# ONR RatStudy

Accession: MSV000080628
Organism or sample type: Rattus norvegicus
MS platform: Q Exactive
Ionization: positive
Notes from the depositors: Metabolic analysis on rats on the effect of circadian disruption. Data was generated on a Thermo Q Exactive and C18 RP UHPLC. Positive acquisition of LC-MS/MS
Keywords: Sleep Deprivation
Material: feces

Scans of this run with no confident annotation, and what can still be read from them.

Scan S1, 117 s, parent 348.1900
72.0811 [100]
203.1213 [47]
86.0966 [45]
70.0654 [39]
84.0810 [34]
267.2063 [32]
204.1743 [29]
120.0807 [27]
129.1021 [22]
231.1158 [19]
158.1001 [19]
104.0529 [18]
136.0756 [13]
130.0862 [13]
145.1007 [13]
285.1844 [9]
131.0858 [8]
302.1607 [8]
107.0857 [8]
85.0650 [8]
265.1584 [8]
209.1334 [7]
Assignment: By mass alone: 145.1007 C11H13+, 131.0858 C10H11+, 120.0807 C8H10N+, 107.0857 C8H11+, 86.0966 C5H12N+, 84.0810 C5H10N+, 72.0811 C4H10N+, 70.0654 C4H8N+.

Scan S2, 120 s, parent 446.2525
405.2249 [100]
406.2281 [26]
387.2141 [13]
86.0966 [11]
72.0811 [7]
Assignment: By mass alone: 86.0966 C5H12N+, 72.0811 C4H10N+.

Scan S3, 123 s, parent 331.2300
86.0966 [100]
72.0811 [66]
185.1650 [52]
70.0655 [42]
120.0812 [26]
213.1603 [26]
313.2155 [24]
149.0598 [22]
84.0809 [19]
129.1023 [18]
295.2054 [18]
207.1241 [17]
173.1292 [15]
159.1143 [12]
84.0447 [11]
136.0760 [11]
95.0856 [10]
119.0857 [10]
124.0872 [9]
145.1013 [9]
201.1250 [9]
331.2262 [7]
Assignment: By mass alone: 120.0812 C8H10N+, 119.0857 C9H11+, 95.0856 C7H11+, 86.0966 C5H12N+, 84.0809 C5H10N+, 84.0447 C4H6NO+, 72.0811 C4H10N+, 70.0655 C4H8N+.

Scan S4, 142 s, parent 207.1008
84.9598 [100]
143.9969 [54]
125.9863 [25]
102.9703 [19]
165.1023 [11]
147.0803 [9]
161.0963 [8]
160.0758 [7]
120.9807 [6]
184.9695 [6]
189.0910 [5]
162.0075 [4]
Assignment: Likely calcium adduct ion: CaC6H19N2O3+. Estimated probability 0.75.

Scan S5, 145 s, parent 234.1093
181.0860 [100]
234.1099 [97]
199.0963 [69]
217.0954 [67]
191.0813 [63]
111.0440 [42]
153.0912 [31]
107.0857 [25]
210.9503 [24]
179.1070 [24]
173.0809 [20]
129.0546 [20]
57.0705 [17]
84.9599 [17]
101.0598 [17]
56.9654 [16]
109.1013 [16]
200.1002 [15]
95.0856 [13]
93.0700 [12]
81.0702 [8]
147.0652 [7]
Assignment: C11H17NNaO3+; most likely C11H17NO3 as [M+Na]+. No structure assigned. Another ion of the same compound would help confirm this. Estimated probability 0.80.
Assigned peaks: 234.1099 = C11H17NNaO3+ (precursor) | 181.0860 = C10H13O3+ (loss of CH4NNa) | 179.1070 = C11H15O2+ (loss of H2NNaO) | 173.0809 = C9H12NNaO+• | 153.0912 = C9H13O2+ (loss of C2H4NNaO) | 129.0546 = C6H9O3+ | 111.0440 = C6H7O2+ | 109.1013 = C8H13+ | 107.0857 = C8H11+ | 101.0598 = C5H9O2+ | 95.0856 = C7H11+ | 93.0700 = C7H9+ | 81.0702 = C6H9+ | 57.0705 = C4H9+

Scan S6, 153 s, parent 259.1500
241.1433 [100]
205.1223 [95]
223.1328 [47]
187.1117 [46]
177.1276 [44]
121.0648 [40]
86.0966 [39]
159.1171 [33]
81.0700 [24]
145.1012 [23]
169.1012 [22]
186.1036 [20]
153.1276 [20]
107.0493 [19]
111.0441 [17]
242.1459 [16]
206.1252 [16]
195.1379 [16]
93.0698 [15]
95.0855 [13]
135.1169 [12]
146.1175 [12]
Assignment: By mass alone: 169.1012 C13H13+, 159.1171 C12H15+, 145.1012 C11H13+, 135.1169 C10H15+, 95.0855 C7H11+, 93.0698 C7H9+, 81.0700 C6H9+.

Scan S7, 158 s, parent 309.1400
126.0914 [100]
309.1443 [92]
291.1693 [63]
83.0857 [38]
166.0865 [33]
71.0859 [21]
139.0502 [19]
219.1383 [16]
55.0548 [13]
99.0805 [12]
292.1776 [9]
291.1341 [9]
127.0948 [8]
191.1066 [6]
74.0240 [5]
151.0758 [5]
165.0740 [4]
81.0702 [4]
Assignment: By mass alone: 83.0857 C6H11+, 74.0240 C2H4NO2+, 71.0859 C5H11+, 55.0548 C4H7+.

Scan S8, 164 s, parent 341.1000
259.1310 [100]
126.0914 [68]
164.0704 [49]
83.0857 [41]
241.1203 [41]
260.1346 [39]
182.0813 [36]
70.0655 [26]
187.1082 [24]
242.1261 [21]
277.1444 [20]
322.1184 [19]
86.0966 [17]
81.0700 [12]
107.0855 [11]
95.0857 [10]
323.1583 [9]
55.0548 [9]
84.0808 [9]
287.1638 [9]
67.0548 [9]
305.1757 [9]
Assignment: By mass alone: 107.0855 C8H11+, 95.0857 C7H11+, 86.0966 C5H12N+, 84.0808 C5H10N+, 83.0857 C6H11+, 81.0700 C6H9+, 70.0655 C4H8N+, 67.0548 C5H7+, 55.0548 C4H7+.

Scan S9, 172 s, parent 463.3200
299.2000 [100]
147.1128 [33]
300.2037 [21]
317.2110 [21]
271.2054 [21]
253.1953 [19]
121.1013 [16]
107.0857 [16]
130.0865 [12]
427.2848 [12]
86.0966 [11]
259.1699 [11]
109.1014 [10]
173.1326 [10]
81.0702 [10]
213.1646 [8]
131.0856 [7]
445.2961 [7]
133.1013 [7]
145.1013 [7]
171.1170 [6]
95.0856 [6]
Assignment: By mass alone: 173.1326 C13H17+, 171.1170 C13H15+, 145.1013 C11H13+, 133.1013 C10H13+, 131.0856 C10H11+, 121.1013 C9H13+, 109.1014 C8H13+, 107.0857 C8H11+, 95.0856 C7H11+, 86.0966 C5H12N+, 81.0702 C6H9+.

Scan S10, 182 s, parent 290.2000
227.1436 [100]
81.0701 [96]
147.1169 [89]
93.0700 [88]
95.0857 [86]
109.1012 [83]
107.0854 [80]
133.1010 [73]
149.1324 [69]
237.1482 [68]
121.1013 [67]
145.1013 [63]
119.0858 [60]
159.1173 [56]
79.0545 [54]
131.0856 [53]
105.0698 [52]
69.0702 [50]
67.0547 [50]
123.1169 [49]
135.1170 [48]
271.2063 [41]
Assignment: By mass alone: 123.1169 C9H15+, 109.1012 C8H13+, 95.0857 C7H11+, 81.0701 C6H9+, 79.0545 C6H7+, 69.0702 C5H9+, 67.0547 C5H7+.

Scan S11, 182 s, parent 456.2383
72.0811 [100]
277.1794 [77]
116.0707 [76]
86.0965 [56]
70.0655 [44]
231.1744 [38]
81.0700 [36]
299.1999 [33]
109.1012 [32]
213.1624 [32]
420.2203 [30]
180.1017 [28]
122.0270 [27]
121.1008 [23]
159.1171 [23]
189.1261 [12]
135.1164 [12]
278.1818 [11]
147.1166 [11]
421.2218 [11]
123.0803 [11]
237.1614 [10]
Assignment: Tentative formulas, best first: C26H34NO6+, score 0.57. If C26H34NO6+: peaks explained: 420.2203 C26H30NO4+, 299.1999 C20H27O2+, 277.1794 C17H25O3+, 231.1744 C16H23O+, 213.1624 C16H21+, 189.1261 C13H17O+, 180.1017 C10H14NO2+, 159.1171 C12H15+, 147.1166 C11H15+, 135.1164 C10H15+, 123.0803 C8H11O+, 121.1008 C9H13+, 116.0707 C5H10NO2+, 109.1012 C8H13+, 86.0965 C5H12N+, 81.0700 C6H9+, 72.0811 C4H10N+, 70.0655 C4H8N+.

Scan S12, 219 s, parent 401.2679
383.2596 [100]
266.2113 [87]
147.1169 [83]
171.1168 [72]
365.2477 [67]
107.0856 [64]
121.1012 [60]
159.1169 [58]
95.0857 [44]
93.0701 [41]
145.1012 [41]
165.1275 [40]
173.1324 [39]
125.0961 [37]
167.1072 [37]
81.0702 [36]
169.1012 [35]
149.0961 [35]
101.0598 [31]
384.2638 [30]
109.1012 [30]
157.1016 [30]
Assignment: C25H37O4+; most likely C25H36O4 as [M+H]+. No structure assigned. Estimated probability 0.75.
Assigned peaks: 383.2596 = C25H35O3+ (loss of H2O) | 365.2477 = C25H33O2+ (loss of 2 H2O) | 173.1324 = C13H17+ | 171.1168 = C13H15+ | 169.1012 = C13H13+ | 167.1072 = C10H15O2+ | 165.1275 = C11H17O+ | 159.1169 = C12H15+ | 157.1016 = C12H13+ | 149.0961 = C10H13O+ | 147.1169 = C11H15+ | 145.1012 = C11H13+ | 125.0961 = C8H13O+ | 121.1012 = C9H13+ | 109.1012 = C8H13+ | 107.0856 = C8H11+ | 101.0598 = C5H9O2+ | 95.0857 = C7H11+ | 93.0701 = C7H9+ | 81.0702 = C6H9+

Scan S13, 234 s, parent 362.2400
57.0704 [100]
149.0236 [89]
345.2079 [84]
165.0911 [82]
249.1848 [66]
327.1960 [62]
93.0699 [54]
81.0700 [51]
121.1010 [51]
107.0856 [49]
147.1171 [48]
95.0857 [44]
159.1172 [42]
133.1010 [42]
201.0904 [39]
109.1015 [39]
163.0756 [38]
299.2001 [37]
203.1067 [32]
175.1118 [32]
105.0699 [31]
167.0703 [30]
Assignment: By mass alone: 159.1172 C12H15+, 147.1171 C11H15+, 133.1010 C10H13+, 121.1010 C9H13+, 109.1015 C8H13+, 107.0856 C8H11+, 105.0699 C8H9+, 95.0857 C7H11+, 93.0699 C7H9+, 81.0700 C6H9+, 57.0704 C4H9+.

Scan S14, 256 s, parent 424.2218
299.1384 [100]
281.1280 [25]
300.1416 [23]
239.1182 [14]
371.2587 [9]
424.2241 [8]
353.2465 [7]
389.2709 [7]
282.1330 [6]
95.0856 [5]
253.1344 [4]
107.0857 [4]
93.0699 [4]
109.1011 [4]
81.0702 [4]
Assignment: Best ion formula, uncertain: C24H30N3O4+. Estimated probability 0.78.
Assigned peaks: 424.2241 = C24H30N3O4+ (precursor) | 299.1384 = C17H19N2O3+ | 281.1280 = C17H17N2O2+ | 253.1344 = C16H17N2O+ | 239.1182 = C15H15N2O+ | 109.1011 = C8H13+ | 107.0857 = C8H11+ | 95.0856 = C7H11+ | 93.0699 = C7H9+ | 81.0702 = C6H9+

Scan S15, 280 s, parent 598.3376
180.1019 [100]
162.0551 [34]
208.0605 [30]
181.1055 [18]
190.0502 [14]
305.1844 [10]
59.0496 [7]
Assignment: By mass alone: 59.0496 C3H7O+. Tentative formulas, best first: C31H52NO8S+, score 0.11.

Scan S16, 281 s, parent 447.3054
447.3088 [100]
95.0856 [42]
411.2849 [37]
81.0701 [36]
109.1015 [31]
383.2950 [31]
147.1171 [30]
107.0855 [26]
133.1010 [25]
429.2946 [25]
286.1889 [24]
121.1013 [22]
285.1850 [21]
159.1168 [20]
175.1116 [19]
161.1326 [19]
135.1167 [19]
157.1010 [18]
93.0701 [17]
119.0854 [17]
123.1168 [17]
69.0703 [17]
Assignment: Neutral losses: H2O to 429.2946, 2 H2O to 411.2849. Tentative formulas, best first: C22H43N2O7+, score 0.55. The first would be C22H42N2O7 as [M+H]+. If C22H43N2O7+: fragment formulas: 429.2946 C22H41N2O6+, 411.2849 C22H39N2O5+, 285.1850 C19H25O2+, 175.1116 C12H15O+, 161.1326 C12H17+, 159.1168 C12H15+, 157.1010 C12H13+, 147.1171 C11H15+, 135.1167 C10H15+, 133.1010 C10H13+, 123.1168 C9H15+, 121.1013 C9H13+, 119.0854 C9H11+, 109.1015 C8H13+, 107.0855 C8H11+, 95.0856 C7H11+, 93.0701 C7H9+, 81.0701 C6H9+, 69.0703 C5H9+.

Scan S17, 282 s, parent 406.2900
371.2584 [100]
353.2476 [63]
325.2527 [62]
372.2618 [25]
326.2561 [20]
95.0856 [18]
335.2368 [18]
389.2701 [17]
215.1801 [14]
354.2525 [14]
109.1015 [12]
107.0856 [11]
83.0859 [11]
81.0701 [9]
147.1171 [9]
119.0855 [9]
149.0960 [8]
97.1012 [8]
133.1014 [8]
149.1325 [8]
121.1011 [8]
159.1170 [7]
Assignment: By mass alone: 159.1170 C12H15+, 149.1325 C11H17+, 147.1171 C11H15+, 133.1014 C10H13+, 121.1011 C9H13+, 119.0855 C9H11+, 109.1015 C8H13+, 107.0856 C8H11+, 97.1012 C7H13+, 95.0856 C7H11+, 83.0859 C6H11+, 81.0701 C6H9+.

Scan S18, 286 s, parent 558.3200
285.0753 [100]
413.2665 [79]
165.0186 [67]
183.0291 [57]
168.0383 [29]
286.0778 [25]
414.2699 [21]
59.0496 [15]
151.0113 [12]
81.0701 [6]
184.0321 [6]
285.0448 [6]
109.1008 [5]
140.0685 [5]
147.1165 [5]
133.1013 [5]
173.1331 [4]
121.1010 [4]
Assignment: By mass alone: 109.1008 C8H13+, 81.0701 C6H9+, 59.0496 C3H7O+.

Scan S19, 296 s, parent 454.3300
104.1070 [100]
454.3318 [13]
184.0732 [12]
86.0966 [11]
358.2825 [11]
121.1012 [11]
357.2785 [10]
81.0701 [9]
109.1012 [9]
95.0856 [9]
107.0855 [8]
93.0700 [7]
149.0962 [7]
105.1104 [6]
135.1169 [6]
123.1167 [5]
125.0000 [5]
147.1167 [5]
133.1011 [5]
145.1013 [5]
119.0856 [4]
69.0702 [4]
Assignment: Tentatively the lipid LPC O-14:0 (C22H48NO6P, [M+H]+). Estimated probability 0.55.
Assigned peaks: 454.3318 = C22H49NO6P+ (precursor) | 184.0732 = C5H15NO4P+ | 149.0962 = C10H13O+ | 147.1167 = C11H15+ | 145.1013 = C11H13+ | 135.1169 = C10H15+ | 133.1011 = C10H13+ | 125.0000 = C2H6O4P+ | 123.1167 = C9H15+ | 121.1012 = C9H13+ | 119.0856 = C9H11+ | 109.1012 = C8H13+ | 107.0855 = C8H11+ | 104.1070 = C5H14NO+ | 95.0856 = C7H11+ | 93.0700 = C7H9+ | 86.0966 = C5H12N+ | 81.0701 = C6H9+ | 69.0702 = C5H9+

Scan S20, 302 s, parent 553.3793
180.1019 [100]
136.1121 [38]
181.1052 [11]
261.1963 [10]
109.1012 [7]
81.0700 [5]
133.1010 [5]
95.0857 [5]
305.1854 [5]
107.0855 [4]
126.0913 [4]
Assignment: By mass alone: 136.1121 C9H14N+, 133.1010 C10H13+, 109.1012 C8H13+, 95.0857 C7H11+, 81.0700 C6H9+.

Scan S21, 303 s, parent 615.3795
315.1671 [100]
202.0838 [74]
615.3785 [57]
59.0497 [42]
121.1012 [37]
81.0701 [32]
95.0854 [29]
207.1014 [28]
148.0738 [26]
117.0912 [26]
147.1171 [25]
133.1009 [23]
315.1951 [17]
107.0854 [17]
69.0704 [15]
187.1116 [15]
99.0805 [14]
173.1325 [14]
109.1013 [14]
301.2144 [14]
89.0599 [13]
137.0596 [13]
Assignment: By mass alone: 173.1325 C13H17+, 147.1171 C11H15+, 133.1009 C10H13+, 121.1012 C9H13+, 109.1013 C8H13+, 107.0854 C8H11+, 95.0854 C7H11+, 89.0599 C4H9O2+, 81.0701 C6H9+, 69.0704 C5H9+, 59.0497 C3H7O+.

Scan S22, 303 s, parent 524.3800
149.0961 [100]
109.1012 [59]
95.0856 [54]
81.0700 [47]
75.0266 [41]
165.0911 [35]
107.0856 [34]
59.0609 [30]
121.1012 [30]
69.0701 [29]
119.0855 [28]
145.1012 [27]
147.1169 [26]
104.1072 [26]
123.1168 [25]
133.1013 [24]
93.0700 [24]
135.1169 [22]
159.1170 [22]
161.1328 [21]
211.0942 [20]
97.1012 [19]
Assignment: Tentative formulas, best first: C27H58NO4S2+, score 0.56; C26H54NO9+, score 0.30; C30H54NO4S+, score 0.11. The first would be C27H57NO4S2 as [M+H]+. If C27H58NO4S2+: fragments: 165.0911 C10H13O2+, 161.1328 C12H17+, 159.1170 C12H15+, 149.0961 C10H13O+, 147.1169 C11H15+, 145.1012 C11H13+, 135.1169 C10H15+, 133.1013 C10H13+, 123.1168 C9H15+, 121.1012 C9H13+, 119.0855 C9H11+, 109.1012 C8H13+, 107.0856 C8H11+, 104.1072 C5H14NO+, 97.1012 C7H13+, 95.0856 C7H11+, 93.0700 C7H9+, 81.0700 C6H9+, 75.0266 C3H7S+, 69.0701 C5H9+.
